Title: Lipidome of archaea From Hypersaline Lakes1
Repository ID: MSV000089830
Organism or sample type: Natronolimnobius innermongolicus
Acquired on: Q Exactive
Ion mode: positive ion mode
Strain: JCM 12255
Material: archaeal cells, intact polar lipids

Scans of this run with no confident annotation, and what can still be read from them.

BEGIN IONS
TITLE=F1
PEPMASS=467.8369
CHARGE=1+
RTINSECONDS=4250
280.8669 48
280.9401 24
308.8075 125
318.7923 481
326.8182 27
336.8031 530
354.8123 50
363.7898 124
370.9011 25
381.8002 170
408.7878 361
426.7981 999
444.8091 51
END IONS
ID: Reads as inorganic or metal-containing ion. (p = 0.80)

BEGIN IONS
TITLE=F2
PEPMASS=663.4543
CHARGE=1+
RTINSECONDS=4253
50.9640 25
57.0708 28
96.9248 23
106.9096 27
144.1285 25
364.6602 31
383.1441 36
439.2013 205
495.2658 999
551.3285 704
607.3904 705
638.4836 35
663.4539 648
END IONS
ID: Ion formula probably C42H64O4P+. Another ion of the same compound would help confirm this.

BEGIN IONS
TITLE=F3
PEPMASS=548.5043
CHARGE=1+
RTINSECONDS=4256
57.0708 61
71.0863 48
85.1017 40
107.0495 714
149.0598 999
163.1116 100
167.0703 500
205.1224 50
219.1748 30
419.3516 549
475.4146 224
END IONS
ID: [M+NH4]+ of C35H62O3; probably Irganox 1076, CCCCCCCCCCCCCCCCCCOC(=O)CCc1cc(C(C)(C)C)c(O)c(C(C)(C)C)c1 or a near isomer. Class: Fatty Acyls. (p = 0.73).
Candidates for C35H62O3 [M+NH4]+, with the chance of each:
  0.73 Irganox 1076, CCCCCCCCCCCCCCCCCCOC(=O)CCc1cc(C(C)(C)C)c(O)c(C(C)(C)C)c1
  0.05 octadecyl 3-(2,3-ditert-butyl-4-hydroxyphenyl)propanoate, CCCCCCCCCCCCCCCCCCOC(=O)CCc1ccc(O)c(C(C)(C)C)c1C(C)(C)C
  0.22 not listed
Annotated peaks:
  57.0708: C4H9+
  71.0863: C5H11+
  85.1017: C6H13+
  107.0495: C7H7O+
  149.0598: C9H9O2+
  163.1116: C11H15O+
  167.0703: C9H11O3+
  205.1224: C13H17O2+

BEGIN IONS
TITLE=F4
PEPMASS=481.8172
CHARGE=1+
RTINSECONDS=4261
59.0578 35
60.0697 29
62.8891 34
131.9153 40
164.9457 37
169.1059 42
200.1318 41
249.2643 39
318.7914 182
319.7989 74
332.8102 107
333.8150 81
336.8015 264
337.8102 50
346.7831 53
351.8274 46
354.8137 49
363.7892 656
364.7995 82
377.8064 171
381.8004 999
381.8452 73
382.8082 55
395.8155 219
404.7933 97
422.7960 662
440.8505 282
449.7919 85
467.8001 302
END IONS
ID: Reads as inorganic or metal-containing ion. (p = 0.80)

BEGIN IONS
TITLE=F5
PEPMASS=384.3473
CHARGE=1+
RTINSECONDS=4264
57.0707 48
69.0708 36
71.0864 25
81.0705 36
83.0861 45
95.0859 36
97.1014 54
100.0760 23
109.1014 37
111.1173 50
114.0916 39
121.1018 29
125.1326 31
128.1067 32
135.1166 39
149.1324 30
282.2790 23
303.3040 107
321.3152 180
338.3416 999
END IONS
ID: The ion is C23H46NO3+.

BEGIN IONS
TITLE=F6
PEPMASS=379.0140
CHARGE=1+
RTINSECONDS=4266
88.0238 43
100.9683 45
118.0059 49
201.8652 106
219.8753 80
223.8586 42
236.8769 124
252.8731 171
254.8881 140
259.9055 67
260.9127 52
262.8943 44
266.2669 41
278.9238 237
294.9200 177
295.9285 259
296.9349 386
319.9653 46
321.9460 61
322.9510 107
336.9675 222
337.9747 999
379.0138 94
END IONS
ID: Reads as inorganic or metal-containing ion. (p = 0.80)

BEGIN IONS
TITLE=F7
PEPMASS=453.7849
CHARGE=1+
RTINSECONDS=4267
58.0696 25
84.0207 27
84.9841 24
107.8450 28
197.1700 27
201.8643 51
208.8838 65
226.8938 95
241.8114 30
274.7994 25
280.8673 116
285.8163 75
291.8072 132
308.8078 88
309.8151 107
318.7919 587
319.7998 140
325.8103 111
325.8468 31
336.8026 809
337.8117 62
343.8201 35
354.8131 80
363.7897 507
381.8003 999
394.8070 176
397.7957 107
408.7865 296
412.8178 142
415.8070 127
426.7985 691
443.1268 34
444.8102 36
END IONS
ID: Reads as inorganic or metal-containing ion. (p = 0.80)

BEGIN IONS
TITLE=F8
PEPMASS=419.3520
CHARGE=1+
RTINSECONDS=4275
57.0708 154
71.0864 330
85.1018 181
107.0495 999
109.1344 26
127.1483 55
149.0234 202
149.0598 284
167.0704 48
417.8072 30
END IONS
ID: C27H47O3+; most likely C27H46O3 as [M+H]+. No structure assigned. Class: Fatty Acyls. (p = 0.99).
Candidates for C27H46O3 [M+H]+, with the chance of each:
  0.29 octadecyl 3-(4-hydroxyphenyl)propanoate, CCCCCCCCCCCCCCCCCCOC(=O)CCc1ccc(O)cc1
  0.71 not listed
Annotated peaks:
  57.0708: C4H9+
  71.0864: C5H11+
  85.1018: C6H13+
  107.0495: C7H7O+
  127.1483: C9H19+
  149.0598: C9H9O2+
  167.0704: C9H11O3+

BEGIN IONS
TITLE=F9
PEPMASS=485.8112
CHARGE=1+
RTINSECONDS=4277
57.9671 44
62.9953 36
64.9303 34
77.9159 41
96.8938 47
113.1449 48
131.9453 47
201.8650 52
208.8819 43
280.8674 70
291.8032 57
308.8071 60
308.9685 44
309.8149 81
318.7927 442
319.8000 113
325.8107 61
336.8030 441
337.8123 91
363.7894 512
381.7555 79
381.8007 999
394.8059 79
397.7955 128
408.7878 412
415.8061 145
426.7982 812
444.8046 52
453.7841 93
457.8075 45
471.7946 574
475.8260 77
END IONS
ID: Reads as inorganic or metal-containing ion. (p = 0.80)

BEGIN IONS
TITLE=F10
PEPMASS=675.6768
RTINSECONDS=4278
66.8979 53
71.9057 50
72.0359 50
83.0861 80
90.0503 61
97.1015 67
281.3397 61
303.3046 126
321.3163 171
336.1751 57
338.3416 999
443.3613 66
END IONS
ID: Possibly a dimer of the ion at 338.3416. Low-mass fragments fit 97.1015 C7H13+, 83.0861 C6H11+.

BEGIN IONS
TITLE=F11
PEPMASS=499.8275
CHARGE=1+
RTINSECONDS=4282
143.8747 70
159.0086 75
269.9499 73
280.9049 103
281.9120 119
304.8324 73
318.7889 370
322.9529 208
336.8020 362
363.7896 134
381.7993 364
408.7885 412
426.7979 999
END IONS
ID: Reads as inorganic or metal-containing ion. (p = 0.65)

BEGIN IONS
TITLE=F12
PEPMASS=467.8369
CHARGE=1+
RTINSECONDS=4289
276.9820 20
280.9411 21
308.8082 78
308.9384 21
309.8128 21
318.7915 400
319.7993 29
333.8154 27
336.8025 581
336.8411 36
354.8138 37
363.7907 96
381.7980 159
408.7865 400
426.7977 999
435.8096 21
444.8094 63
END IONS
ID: Reads as inorganic or metal-containing ion. (p = 0.80)

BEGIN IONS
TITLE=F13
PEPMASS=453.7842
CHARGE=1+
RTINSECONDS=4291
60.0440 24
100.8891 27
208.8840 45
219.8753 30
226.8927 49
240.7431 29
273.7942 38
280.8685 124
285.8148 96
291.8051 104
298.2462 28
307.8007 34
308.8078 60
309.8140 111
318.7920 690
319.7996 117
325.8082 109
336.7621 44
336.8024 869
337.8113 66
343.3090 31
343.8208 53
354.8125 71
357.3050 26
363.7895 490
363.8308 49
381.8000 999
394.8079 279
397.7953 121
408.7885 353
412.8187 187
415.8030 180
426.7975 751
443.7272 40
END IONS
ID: Reads as inorganic or metal-containing ion. (p = 0.80)

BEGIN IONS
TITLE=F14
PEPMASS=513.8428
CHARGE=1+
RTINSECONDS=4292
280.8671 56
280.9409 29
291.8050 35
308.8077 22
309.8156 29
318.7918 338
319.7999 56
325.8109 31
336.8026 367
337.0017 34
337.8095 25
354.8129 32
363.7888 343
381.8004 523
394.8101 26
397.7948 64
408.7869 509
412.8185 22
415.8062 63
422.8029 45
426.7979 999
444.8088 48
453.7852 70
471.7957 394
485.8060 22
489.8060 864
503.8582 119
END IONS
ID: Reads as inorganic or metal-containing ion. (p = 0.80)

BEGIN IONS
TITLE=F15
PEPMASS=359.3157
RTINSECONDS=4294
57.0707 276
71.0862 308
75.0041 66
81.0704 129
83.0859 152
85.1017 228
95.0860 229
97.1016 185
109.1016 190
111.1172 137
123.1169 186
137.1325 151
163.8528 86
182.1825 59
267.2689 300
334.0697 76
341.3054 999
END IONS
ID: Probably MG 18:0, C21H42O4, as [M+H]+. (p = 0.74).
Annotated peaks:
  57.0707: C4H9+
  71.0862: C5H11+
  81.0704: C6H9+
  83.0859: C6H11+
  85.1017: C6H13+
  95.0860: C7H11+
  97.1016: C7H13+
  109.1016: C8H13+
  111.1172: C8H15+
  123.1169: C9H15+
  137.1325: C10H17+
  267.2689: C18H35O+ (loss of C3H8O3)

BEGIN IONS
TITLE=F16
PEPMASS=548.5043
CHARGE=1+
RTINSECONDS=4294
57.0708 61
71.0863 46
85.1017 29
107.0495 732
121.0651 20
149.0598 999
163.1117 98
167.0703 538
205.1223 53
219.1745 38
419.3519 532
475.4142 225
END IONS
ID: [M+NH4]+ of C35H62O3; probably Irganox 1076, CCCCCCCCCCCCCCCCCCOC(=O)CCc1cc(C(C)(C)C)c(O)c(C(C)(C)C)c1 or a near isomer. Class: Fatty Acyls. (p = 0.73).
Candidates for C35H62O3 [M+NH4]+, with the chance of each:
  0.73 Irganox 1076, CCCCCCCCCCCCCCCCCCOC(=O)CCc1cc(C(C)(C)C)c(O)c(C(C)(C)C)c1
  0.05 octadecyl 3-(2,3-ditert-butyl-4-hydroxyphenyl)propanoate, CCCCCCCCCCCCCCCCCCOC(=O)CCc1ccc(O)c(C(C)(C)C)c1C(C)(C)C
  0.22 not listed
Annotated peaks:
  57.0708: C4H9+
  71.0863: C5H11+
  107.0495: C7H7O+
  149.0598: C9H9O2+
  163.1117: C11H15O+
  167.0703: C9H11O3+
